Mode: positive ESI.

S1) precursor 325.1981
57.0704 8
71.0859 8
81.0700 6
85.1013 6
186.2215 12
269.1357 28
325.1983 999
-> Ion formula probably C16H30NaO5+. This scan alone may not settle the call. Observed at 283 s.
Fragment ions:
- 57.0704 = C4H9+
- 71.0859 = C5H11+
- 81.0700 = C6H9+
- 85.1013 = C6H13+
- 269.1357 = C12H22NaO5+ (loss of C4H8)
- 325.1983 = C16H30NaO5+ (precursor)

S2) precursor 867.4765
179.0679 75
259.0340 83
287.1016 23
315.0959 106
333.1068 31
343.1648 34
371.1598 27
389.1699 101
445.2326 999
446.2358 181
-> Ion formula probably C40H78NaO14P2+. Observed at 283 s.
Fragment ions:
- 179.0679 = C8H12NaO3+
- 259.0340 = C8H13NaO6P+
- 315.0959 = C12H21NaO6P+

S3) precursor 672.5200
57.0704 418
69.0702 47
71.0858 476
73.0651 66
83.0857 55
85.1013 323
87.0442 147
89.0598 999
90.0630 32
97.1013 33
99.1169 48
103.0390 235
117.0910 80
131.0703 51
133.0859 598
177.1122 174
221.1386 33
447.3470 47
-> C34H74NO11+; most likely C34H70O11 as [M+NH4]+. No structure assigned. Class: Organooxygen compounds. This scan alone may not settle the call. Observed at 283 s.
Chance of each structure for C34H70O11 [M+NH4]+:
- CCCCOC(C)COC(C)COC(C)COC(C)COC(C)COC(C)COC(C)COC(C)COC(C)COC(C)CO: 0.15
- CCCCOCC(C)OCC(C)OCC(C)OCC(C)OCC(C)OCC(C)OCC(C)OCC(C)OCC(C)OCC(C)O (in silico): 0.13
- not listed: 0.72
Fragment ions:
- 57.0704 = C4H9+
- 69.0702 = C5H9+
- 71.0858 = C5H11+
- 73.0651 = C4H9O+
- 83.0857 = C6H11+
- 85.1013 = C6H13+
- 87.0442 = C4H7O2+
- 89.0598 = C4H9O2+
- 99.1169 = C7H15+
- 103.0390 = C4H7O3+
- 117.0910 = C6H13O2+
- 131.0703 = C6H11O3+
- 133.0859 = C6H13O3+
- 177.1122 = C8H17O4+

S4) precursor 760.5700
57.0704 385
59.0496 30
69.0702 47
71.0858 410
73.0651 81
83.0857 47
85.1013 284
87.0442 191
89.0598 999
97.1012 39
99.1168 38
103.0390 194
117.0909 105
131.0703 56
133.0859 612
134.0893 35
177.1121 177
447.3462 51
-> C38H82NO13+; most likely C38H78O13 as [M+NH4]+. No structure assigned. Observed at 283 s.
Chance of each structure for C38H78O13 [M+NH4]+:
- CCCCCCCCCCCCCCOCCOCCOCCOCCOCCOCCOCCOCCOCCOCCOCCOCCO: 0.30
- not listed: 0.70
Fragment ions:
- 57.0704 = C4H9+
- 69.0702 = C5H9+
- 71.0858 = C5H11+
- 73.0651 = C4H9O+
- 83.0857 = C6H11+
- 85.1013 = C6H13+
- 87.0442 = C4H7O2+
- 89.0598 = C4H9O2+
- 103.0390 = C4H7O3+
- 117.0909 = C6H13O2+
- 131.0703 = C6H11O3+
- 133.0859 = C6H13O3+
- 177.1121 = C8H17O4+

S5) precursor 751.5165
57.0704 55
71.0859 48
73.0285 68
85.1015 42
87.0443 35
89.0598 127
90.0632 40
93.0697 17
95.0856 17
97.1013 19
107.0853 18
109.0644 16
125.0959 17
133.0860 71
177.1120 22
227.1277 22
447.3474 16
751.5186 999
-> Ion formula probably C37H76NaO13+. Another ion of the same compound would help confirm this. Observed at 284 s.
Fragment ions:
- 57.0704 = C4H9+
- 71.0859 = C5H11+
- 73.0285 = C3H5O2+
- 85.1015 = C6H13+
- 87.0443 = C4H7O2+
- 89.0598 = C4H9O2+
- 93.0697 = C7H9+
- 95.0856 = C7H11+
- 97.1013 = C7H13+
- 107.0853 = C8H11+
- 109.0644 = C7H9O+
- 133.0860 = C6H13O3+
- 177.1120 = C8H17O4+
- 227.1277 = C12H19O4+
- 751.5186 = C37H76NaO13+ (precursor)

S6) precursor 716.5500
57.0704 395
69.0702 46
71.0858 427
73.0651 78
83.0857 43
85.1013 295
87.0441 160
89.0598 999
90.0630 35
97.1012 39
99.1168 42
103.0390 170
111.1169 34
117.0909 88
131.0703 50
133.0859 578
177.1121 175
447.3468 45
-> [M+NH4]+ of C36H74O12; a weak lead is CCCCCCCCCCCCCCOCCOCCOCCOCCOCCOCCOCCOCCOCCOCCOCCO or something close to it. Class: Organooxygen compounds. Observed at 285 s.
Chance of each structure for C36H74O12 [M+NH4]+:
- CCCCCCCCCCCCCCOCCOCCOCCOCCOCCOCCOCCOCCOCCOCCOCCO: 0.56
- not listed: 0.44
Fragment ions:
- 57.0704 = C4H9+
- 69.0702 = C5H9+
- 71.0858 = C5H11+
- 73.0651 = C4H9O+
- 83.0857 = C6H11+
- 85.1013 = C6H13+
- 87.0441 = C4H7O2+
- 89.0598 = C4H9O2+
- 99.1168 = C7H15+
- 103.0390 = C4H7O3+
- 117.0909 = C6H13O2+
- 131.0703 = C6H11O3+
- 133.0859 = C6H13O3+
- 177.1121 = C8H17O4+

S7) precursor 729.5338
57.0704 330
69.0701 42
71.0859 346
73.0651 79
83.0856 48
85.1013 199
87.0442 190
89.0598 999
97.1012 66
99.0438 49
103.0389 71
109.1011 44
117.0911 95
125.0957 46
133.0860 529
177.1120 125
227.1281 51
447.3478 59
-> Ion formula probably C37H77O13+. Another ion of the same compound would help confirm this. Observed at 285 s.
Fragment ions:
- 57.0704 = C4H9+
- 69.0701 = C5H9+
- 71.0859 = C5H11+
- 73.0651 = C4H9O+
- 83.0856 = C6H11+
- 85.1013 = C6H13+
- 87.0442 = C4H7O2+
- 89.0598 = C4H9O2+
- 97.1012 = C7H13+
- 99.0438 = C5H7O2+
- 103.0389 = C4H7O3+
- 109.1011 = C8H13+
- 117.0911 = C6H13O2+
- 133.0860 = C6H13O3+
- 177.1120 = C8H17O4+
- 227.1281 = C12H19O4+

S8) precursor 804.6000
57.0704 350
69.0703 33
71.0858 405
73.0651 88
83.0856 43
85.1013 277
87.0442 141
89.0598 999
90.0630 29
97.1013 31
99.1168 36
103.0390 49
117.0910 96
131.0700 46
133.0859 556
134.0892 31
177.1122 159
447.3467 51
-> [M+NH4]+ of C40H82O14; a weak lead is CCCCCCCCCCCCCCOCCOCCOCCOCCOCCOCCOCCOCCOCCOCCOCCOCCOCCO or something close to it. Class: Organooxygen compounds. Observed at 286 s.
Chance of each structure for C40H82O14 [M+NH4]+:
- CCCCCCCCCCCCCCOCCOCCOCCOCCOCCOCCOCCOCCOCCOCCOCCOCCOCCO: 0.52
- not listed: 0.48
Fragment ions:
- 57.0704 = C4H9+
- 71.0858 = C5H11+
- 73.0651 = C4H9O+
- 83.0856 = C6H11+
- 85.1013 = C6H13+
- 87.0442 = C4H7O2+
- 89.0598 = C4H9O2+
- 103.0390 = C4H7O3+
- 117.0910 = C6H13O2+
- 131.0700 = C6H11O3+
- 133.0859 = C6H13O3+
- 177.1122 = C8H17O4+

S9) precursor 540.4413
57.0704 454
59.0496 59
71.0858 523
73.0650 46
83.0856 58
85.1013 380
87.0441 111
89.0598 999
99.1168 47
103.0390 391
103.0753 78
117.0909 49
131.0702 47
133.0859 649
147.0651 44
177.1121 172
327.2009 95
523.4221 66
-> By mass alone: 103.0390 C4H7O3+, 89.0598 C4H9O2+, 87.0441 C4H7O2+, 85.1013 C6H13+, 83.0856 C6H11+, 71.0858 C5H11+, 59.0496 C3H7O+, 57.0704 C4H9+. No confident formula. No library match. Observed at 286 s.

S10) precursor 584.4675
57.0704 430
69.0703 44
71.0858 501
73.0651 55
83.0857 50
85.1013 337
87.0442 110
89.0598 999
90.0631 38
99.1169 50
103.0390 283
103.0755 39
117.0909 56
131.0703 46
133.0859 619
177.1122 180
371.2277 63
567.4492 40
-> [M+NH4]+ of C30H62O9; a weak lead is CCCCCCCCCCCCCCOCCOCCOCCOCCOCCOCCOCCOCCO or something close to it. Class: Organooxygen compounds. Observed at 286 s.
Chance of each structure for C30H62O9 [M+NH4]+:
- CCCCCCCCCCCCCCOCCOCCOCCOCCOCCOCCOCCOCCO: 0.58
- not listed: 0.42
Fragment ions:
- 57.0704 = C4H9+
- 69.0703 = C5H9+
- 71.0858 = C5H11+
- 73.0651 = C4H9O+
- 83.0857 = C6H11+
- 85.1013 = C6H13+
- 87.0442 = C4H7O2+
- 89.0598 = C4H9O2+
- 99.1169 = C7H15+
- 103.0390 = C4H7O3+
- 117.0909 = C6H13O2+
- 131.0703 = C6H11O3+
- 133.0859 = C6H13O3+
- 177.1122 = C8H17O4+
- 371.2277 = C16H35O9+

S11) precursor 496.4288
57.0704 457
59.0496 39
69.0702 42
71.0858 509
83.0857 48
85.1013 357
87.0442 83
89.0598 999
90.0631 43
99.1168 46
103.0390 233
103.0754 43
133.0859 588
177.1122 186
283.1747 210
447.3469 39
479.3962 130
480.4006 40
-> By mass alone: 103.0390 C4H7O3+, 89.0598 C4H9O2+, 87.0442 C4H7O2+, 85.1013 C6H13+, 71.0858 C5H11+, 57.0704 C4H9+. No confident formula. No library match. Observed at 288 s.

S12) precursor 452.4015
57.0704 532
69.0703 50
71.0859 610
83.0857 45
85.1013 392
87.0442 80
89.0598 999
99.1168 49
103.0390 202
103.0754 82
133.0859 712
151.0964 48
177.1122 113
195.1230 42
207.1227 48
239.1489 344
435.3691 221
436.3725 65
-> By mass alone: 103.0390 C4H7O3+, 89.0598 C4H9O2+, 87.0442 C4H7O2+, 85.1013 C6H13+, 71.0859 C5H11+, 69.0703 C5H9+, 57.0704 C4H9+. No confident formula. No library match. Observed at 289 s.

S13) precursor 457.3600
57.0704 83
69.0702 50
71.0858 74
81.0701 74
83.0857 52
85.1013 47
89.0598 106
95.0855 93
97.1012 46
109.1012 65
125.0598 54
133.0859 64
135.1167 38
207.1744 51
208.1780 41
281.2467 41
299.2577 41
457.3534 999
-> By mass alone: 135.1167 C10H15+, 109.1012 C8H13+, 97.1012 C7H13+, 95.0855 C7H11+, 89.0598 C4H9O2+, 85.1013 C6H13+, 83.0857 C6H11+, 81.0701 C6H9+, 71.0858 C5H11+, 69.0702 C5H9+, 57.0704 C4H9+. Candidate ion formulas, none certain: C25H49N2O5+ (96% of fragment height). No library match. Observed at 291 s.

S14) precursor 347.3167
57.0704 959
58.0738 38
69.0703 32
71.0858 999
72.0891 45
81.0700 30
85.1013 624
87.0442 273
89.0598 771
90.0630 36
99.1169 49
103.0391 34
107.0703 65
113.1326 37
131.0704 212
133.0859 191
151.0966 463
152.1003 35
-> Ion formula probably C20H43O4+. Observed at 291 s.
Chance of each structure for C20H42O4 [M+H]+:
- 2-[2-(2-tetradecoxyethoxy)ethoxy]ethanol, CCCCCCCCCCCCCCOCCOCCOCCO: 0.43
- not listed: 0.57
Fragment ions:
- 57.0704 = C4H9+
- 71.0858 = C5H11+
- 85.1013 = C6H13+
- 87.0442 = C4H7O2+
- 99.1169 = C7H15+
- 107.0703 = C4H11O3+
- 131.0704 = C6H11O3+
- 151.0966 = C6H15O4+

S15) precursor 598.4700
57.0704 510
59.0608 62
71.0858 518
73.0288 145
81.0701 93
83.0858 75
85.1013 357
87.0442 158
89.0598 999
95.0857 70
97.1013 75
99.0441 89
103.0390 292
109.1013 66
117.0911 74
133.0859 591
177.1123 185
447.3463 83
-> By mass alone: 109.1013 C8H13+, 103.0390 C4H7O3+, 97.1013 C7H13+, 95.0857 C7H11+, 89.0598 C4H9O2+, 87.0442 C4H7O2+, 85.1013 C6H13+, 83.0858 C6H11+, 81.0701 C6H9+, 73.0288 C3H5O2+, 71.0858 C5H11+, 59.0608 C2H7N2+, 57.0704 C4H9+. Candidate ion formulas, none certain: C34H64NO7+ (94% of fragment height). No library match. Observed at 292 s.

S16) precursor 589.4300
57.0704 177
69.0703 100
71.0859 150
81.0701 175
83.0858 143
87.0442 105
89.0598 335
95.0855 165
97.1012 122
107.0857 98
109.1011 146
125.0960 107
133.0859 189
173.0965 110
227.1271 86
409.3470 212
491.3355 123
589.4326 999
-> By mass alone: 109.1011 C8H13+, 107.0857 C8H11+, 97.1012 C7H13+, 95.0855 C7H11+, 89.0598 C4H9O2+, 87.0442 C4H7O2+, 83.0858 C6H11+, 81.0701 C6H9+, 71.0859 C5H11+, 69.0703 C5H9+, 57.0704 C4H9+. Candidate ion formulas, none certain: C32H61O9+ (96% of fragment height). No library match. Observed at 292 s.

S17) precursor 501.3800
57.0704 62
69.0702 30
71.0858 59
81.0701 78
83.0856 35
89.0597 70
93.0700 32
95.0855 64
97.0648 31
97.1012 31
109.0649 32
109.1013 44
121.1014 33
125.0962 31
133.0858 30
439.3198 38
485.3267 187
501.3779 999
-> Ion formula probably C26H54NaO7+. Another ion of the same compound would help confirm this. Observed at 293 s.
Fragment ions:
- 57.0704 = C4H9+
- 69.0702 = C5H9+
- 71.0858 = C5H11+
- 81.0701 = C6H9+
- 83.0856 = C6H11+
- 93.0700 = C7H9+
- 95.0855 = C7H11+
- 97.0648 = C6H9O+
- 97.1012 = C7H13+
- 109.0649 = C7H9O+
- 109.1013 = C8H13+
- 501.3779 = C26H54NaO7+ (precursor)

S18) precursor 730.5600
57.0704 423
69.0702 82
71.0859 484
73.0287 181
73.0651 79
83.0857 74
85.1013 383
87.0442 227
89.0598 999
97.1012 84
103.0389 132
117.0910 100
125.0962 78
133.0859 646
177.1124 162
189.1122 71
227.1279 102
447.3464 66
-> By mass alone: 103.0389 C4H7O3+, 97.1012 C7H13+, 89.0598 C4H9O2+, 87.0442 C4H7O2+, 85.1013 C6H13+, 83.0857 C6H11+, 73.0287 C3H5O2+, 71.0859 C5H11+, 69.0702 C5H9+, 57.0704 C4H9+. No confident formula. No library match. Observed at 293 s.

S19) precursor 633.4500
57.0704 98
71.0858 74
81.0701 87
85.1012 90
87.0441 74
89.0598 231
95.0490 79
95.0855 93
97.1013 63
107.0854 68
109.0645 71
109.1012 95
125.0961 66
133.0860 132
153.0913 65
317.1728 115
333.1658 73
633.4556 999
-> C32H66NaO10+; most likely C32H66O10 as [M+Na]+. No structure assigned. Class: Organooxygen compounds. Another ion of the same compound would help confirm this. Observed at 293 s.
Fragment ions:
- 57.0704 = C4H9+
- 71.0858 = C5H11+
- 81.0701 = C6H9+
- 85.1012 = C6H13+
- 87.0441 = C4H7O2+
- 89.0598 = C4H9O2+
- 95.0490 = C6H7O+
- 95.0855 = C7H11+
- 97.1013 = C7H13+
- 107.0854 = C8H11+
- 109.0645 = C7H9O+
- 109.1012 = C8H13+
- 133.0860 = C6H13O3+
- 153.0913 = C9H13O2+
- 633.4556 = C32H66NaO10+ (precursor)

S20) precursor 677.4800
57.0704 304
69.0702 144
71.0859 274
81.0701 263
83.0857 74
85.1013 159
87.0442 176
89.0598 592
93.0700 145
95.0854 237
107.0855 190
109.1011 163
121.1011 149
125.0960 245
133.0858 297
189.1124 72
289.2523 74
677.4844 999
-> By mass alone: 109.1011 C8H13+, 107.0855 C8H11+, 95.0854 C7H11+, 93.0700 C7H9+, 89.0598 C4H9O2+, 87.0442 C4H7O2+, 85.1013 C6H13+, 83.0857 C6H11+, 81.0701 C6H9+, 71.0859 C5H11+, 69.0702 C5H9+, 57.0704 C4H9+. Candidate ion formulas, none certain: C36H69O11+ (100% of fragment height). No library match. Observed at 294 s.

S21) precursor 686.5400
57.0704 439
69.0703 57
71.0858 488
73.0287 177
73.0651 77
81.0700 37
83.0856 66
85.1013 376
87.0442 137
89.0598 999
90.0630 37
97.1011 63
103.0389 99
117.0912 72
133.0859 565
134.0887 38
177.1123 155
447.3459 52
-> [M+NH4]+ of C35H72O11; a weak lead is CCCCCCCCCCCCCCCOCCOCCOCCOCCOCCOCCOCCOCCOCCOCCO or something close to it. Class: Organooxygen compounds. Observed at 295 s.
Chance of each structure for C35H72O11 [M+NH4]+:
- CCCCCCCCCCCCCCCOCCOCCOCCOCCOCCOCCOCCOCCOCCOCCO: 0.40
- not listed: 0.60
Fragment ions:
- 57.0704 = C4H9+
- 69.0703 = C5H9+
- 71.0858 = C5H11+
- 73.0287 = C3H5O2+
- 73.0651 = C4H9O+
- 83.0856 = C6H11+
- 85.1013 = C6H13+
- 87.0442 = C4H7O2+
- 89.0598 = C4H9O2+
- 97.1011 = C7H13+
- 103.0389 = C4H7O3+
- 117.0912 = C6H13O2+
- 133.0859 = C6H13O3+
- 177.1123 = C8H17O4+

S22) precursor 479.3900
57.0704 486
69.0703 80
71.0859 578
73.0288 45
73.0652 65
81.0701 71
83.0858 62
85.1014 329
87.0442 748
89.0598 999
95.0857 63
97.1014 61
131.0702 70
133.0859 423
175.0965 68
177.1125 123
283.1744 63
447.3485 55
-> [M+H]+ of C26H54O7; a weak lead is 3,6,9,12,15,18-Hexaoxadotriacontan-1-ol, CCCCCCCCCCCCCCOCCOCCOCCOCCOCCOCCO or something close to it. Class: Organooxygen compounds. This scan alone may not settle the call. Observed at 295 s.
Chance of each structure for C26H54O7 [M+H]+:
- 3,6,9,12,15,18-Hexaoxadotriacontan-1-ol, CCCCCCCCCCCCCCOCCOCCOCCOCCOCCOCCO: 0.57
- not listed: 0.43
Fragment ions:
- 57.0704 = C4H9+
- 69.0703 = C5H9+
- 71.0859 = C5H11+
- 73.0288 = C3H5O2+
- 73.0652 = C4H9O+
- 81.0701 = C6H9+
- 83.0858 = C6H11+
- 85.1014 = C6H13+
- 87.0442 = C4H7O2+
- 95.0857 = C7H11+
- 97.1014 = C7H13+
- 131.0702 = C6H11O3+
- 175.0965 = C8H15O4+
- 283.1744 = C12H27O7+

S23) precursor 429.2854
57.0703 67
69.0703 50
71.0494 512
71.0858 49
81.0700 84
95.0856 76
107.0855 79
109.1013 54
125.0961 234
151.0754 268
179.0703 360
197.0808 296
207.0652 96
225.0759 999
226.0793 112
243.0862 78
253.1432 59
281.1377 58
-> C23H41O7+; most likely C23H40O7 as [M+H]+. No structure assigned. Observed at 296 s.
Fragment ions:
- 57.0703 = C4H9+
- 69.0703 = C5H9+
- 71.0494 = C4H7O+
- 71.0858 = C5H11+
- 81.0700 = C6H9+
- 95.0856 = C7H11+
- 107.0855 = C8H11+
- 109.1013 = C8H13+
- 151.0754 = C9H11O2+
- 179.0703 = C10H11O3+
- 197.0808 = C10H13O4+
- 207.0652 = C11H11O4+
- 225.0759 = C11H13O5+
- 243.0862 = C11H15O6+
- 253.1432 = C14H21O4+

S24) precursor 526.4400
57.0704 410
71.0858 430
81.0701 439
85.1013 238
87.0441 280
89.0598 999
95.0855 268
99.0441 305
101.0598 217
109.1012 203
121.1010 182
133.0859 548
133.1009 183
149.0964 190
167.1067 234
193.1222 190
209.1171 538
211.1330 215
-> By mass alone: 133.1009 C10H13+, 109.1012 C8H13+, 95.0855 C7H11+, 89.0598 C4H9O2+, 87.0441 C4H7O2+, 85.1013 C6H13+, 81.0701 C6H9+, 71.0858 C5H11+, 57.0704 C4H9+. No confident formula. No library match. Observed at 296 s.

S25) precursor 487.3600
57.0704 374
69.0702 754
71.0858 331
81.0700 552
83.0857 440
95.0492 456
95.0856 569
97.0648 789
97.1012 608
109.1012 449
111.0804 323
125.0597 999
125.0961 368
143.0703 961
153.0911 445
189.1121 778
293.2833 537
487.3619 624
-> Ion formula probably C25H52NaO7+. Another ion of the same compound would help confirm this. Observed at 296 s.
Fragment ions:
- 57.0704 = C4H9+
- 69.0702 = C5H9+
- 71.0858 = C5H11+
- 81.0700 = C6H9+
- 83.0857 = C6H11+
- 95.0492 = C6H7O+
- 95.0856 = C7H11+
- 97.0648 = C6H9O+
- 97.1012 = C7H13+
- 109.1012 = C8H13+
- 111.0804 = C7H11O+
- 125.0597 = C7H9O2+
- 143.0703 = C7H11O3+
- 153.0911 = C9H13O2+
- 189.1121 = C9H17O4+
- 293.2833 = C18H38NaO+
- 487.3619 = C25H52NaO7+ (precursor)

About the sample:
Sample origin: Homo sapiens
MS platform: Q Exactive
Study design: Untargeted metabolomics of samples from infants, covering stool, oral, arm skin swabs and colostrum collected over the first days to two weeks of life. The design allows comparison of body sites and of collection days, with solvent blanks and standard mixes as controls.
Sample: material: arm skin swab; time: day 4; extract: ethanol-water (9:1); method: C18 reverse phase, positive ESI, Q Exactive
Tags: SEED, untargeted metabolomics, fecal
Repository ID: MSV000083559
